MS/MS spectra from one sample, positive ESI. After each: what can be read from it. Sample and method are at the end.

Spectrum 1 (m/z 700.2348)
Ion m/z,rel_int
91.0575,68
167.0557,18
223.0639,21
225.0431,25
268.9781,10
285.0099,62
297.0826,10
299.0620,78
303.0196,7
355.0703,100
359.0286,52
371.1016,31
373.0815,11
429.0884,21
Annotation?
Likely siloxane background ion. Eluted at 668 s.

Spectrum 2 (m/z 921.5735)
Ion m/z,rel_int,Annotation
479.2469,39,
494.2307,25,
495.2389,30,
496.2487,26,C32H34NO4+
523.2357,92,
582.2479,48,C35H36NO7+
583.2570,100,C33H35N4O6+
598.2780,49,C36H40NO7+
599.2863,58,C34H39N4O6+
610.2417,71,C36H36NO8+
611.2502,86,C34H35N4O7+
861.5535,25,C53H73N4O6+
877.5827,29,C54H77N4O6+
889.5388,32,
Annotation?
Tentative composition C55H77N4O8+. Another ion of the same compound would help confirm this. Eluted at 668 s.

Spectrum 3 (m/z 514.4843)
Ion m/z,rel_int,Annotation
81.0702,66,C6H9+
83.0859,38,C6H11+
89.0599,31,
95.0857,66,C7H11+
97.1014,47,C7H13+
103.0756,36,C5H11O2+
109.1014,47,C8H13+
111.1170,27,C8H15+
121.0862,36,C5H13O3+
123.1170,30,C9H15+
135.1171,43,C10H15+
149.1327,28,C11H17+
359.3677,53,
377.3785,100,
Annotation?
Tentative composition C31H64NO4+. Eluted at 658 s.

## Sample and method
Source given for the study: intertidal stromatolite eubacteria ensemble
MS platform: Q Exactive
Preparation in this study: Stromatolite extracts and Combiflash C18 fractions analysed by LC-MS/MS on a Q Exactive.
Flag: 1
Material: stromatolite
Setting: intertidal pool
Project: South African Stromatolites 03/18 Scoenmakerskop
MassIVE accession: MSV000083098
